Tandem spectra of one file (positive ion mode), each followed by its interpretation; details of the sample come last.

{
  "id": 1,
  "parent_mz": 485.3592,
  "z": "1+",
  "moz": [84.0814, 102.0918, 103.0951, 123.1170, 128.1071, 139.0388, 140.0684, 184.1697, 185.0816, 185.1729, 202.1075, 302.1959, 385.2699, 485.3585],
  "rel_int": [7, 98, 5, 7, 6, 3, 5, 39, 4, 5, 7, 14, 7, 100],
  "ion": ["C5H10N+", "C5H12NO+", "", "C9H15+", "C7H14NO+", "", "", "C11H22NO+", "", "", "C9H16NO4+", "C15H28NO5+ (loss of C11H21NO)", "C20H37N2O5+ (loss of C6H12O)", "C26H49N2O6+ (precursor)"]
}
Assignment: Tentatively CC1(C)CC(OC(=O)CCC(=O)OC2CC(C)(C)N(CCO)C(C)(C)C2)CC(C)(C)N1CCO or a related isomer (C26H48N2O6, [M+H]+). Estimated probability 0.52. Retention 105 s.
Possible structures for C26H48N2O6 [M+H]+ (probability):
  CC1(C)CC(OC(=O)CCC(=O)OC2CC(C)(C)N(CCO)C(C)(C)C2)CC(C)(C)N1CCO: 0.39
  CCON1C(C)(C)CC(OC(=O)CCC(=O)OC2CC(C)(C)N(OCC)C(C)(C)C2)CC1(C)C: 0.06
  other: 0.55

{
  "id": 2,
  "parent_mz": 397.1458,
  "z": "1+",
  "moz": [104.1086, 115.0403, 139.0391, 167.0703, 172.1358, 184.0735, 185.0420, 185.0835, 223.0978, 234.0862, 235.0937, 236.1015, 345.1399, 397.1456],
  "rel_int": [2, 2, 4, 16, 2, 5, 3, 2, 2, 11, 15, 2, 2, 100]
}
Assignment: Mass differences fit C6H10O5 to 235.0937. Low-mass fragments fit 139.0391 C7H7O3+. Retention 106 s.

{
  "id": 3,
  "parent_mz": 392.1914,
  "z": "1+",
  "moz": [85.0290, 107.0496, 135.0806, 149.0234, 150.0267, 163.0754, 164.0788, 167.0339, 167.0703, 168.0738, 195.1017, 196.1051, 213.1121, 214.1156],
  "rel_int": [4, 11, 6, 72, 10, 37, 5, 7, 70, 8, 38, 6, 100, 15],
  "ion": ["", "C7H7O+", "C9H11O+", "C8H5O3+", "", "C10H11O2+", "", "C8H7O4+", "C9H11O3+", "", "C11H15O3+ (loss of C6H15NO6)", "", "C11H17O4+ (loss of C6H13NO5)", ""]
}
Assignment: Tentatively Dihydrosyringin, COc1cc(CCCO)cc(OC)c1OC1OC(CO)C(O)C(O)C1O or a related isomer (C17H26O9, [M+NH4]+). Class: Organooxygen compounds. Estimated probability 0.62. Retention 109 s.
Possible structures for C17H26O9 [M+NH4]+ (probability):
  Dihydrosyringin, COc1cc(CCCO)cc(OC)c1OC1OC(CO)C(O)C(O)C1O: 0.62
  other: 0.38

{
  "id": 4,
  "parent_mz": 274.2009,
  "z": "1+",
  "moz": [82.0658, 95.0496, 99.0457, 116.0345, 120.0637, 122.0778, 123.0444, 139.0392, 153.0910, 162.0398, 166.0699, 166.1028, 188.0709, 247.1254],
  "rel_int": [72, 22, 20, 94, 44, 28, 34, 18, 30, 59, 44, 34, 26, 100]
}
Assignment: Tentative composition C14H28NO4+. This scan alone may not settle the call. Some main peaks are unassigned, so the spectrum may be mixed. Retention 104 s.

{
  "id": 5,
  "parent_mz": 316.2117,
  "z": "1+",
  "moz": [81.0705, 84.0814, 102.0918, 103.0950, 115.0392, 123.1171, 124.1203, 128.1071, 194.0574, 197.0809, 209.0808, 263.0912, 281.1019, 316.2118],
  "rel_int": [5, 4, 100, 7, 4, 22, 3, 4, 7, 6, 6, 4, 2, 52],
  "ion": ["C6H9+", "", "C5H12NO+", "", "C5H7O3+", "C9H15+ (loss of C7H15NO5)", "", "", "", "", "", "", "", "C16H30NO5+ (precursor)"]
}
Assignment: Ion C16H30NO5+, likely [M+H]+ of C16H29NO5; structure open. Estimated probability 0.82. Retention 109 s.
Possible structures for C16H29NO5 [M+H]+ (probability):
  COC(=O)CCC(=O)OCCN1C(C)(C)CC(O)CC1(C)C: 0.13
  other: 0.87

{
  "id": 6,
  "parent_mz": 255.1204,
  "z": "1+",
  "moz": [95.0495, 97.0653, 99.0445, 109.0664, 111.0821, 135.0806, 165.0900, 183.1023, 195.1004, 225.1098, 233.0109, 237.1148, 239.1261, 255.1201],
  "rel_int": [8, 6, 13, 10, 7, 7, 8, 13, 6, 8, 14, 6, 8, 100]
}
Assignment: Tentative composition C11H20NaO5+. This spectrum alone may not be enough to confirm it. Retention 104 s.

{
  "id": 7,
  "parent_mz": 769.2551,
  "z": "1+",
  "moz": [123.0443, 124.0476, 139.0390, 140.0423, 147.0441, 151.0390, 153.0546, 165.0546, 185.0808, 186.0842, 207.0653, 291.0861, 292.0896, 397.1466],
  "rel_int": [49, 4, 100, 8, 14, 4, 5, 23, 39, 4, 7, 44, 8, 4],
  "ion": ["C7H7O2+", "", "C7H7O3+", "", "C9H7O2+", "", "C8H9O3+", "C9H9O3+", "C9H13O4+", "", "C11H11O4+", "C15H15O6+", "", ""]
}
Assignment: Tentative composition C35H45O19+. Estimated probability 0.67. Retention 108 s.

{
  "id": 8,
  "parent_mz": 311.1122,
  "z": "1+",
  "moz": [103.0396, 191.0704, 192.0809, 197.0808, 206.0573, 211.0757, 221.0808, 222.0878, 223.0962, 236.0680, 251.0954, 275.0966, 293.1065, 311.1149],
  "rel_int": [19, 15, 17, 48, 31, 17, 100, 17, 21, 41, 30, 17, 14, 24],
  "ion": ["C4H7O3+", "C11H11O3+ (loss of C4H8O4)", "", "C10H13O4+ (loss of C5H6O3)", "C11H10O4+•", "C14H11O2+ (loss of CH8O5)", "C12H13O4+ (loss of C3H6O3)", "", "C12H15O4+ (loss of C3H4O3)", "C12H12O5+•", "", "", "", "C15H19O7+ (precursor)"]
}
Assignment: Tentative composition C15H19O7+. Estimated probability 0.51. Retention 110 s.

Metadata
Organism: Homo sapiens
Instrument: Q Exactive
Preparation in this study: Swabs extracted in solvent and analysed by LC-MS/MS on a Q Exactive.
Material: skin swab
Study: MS Group 3 through 3
Repository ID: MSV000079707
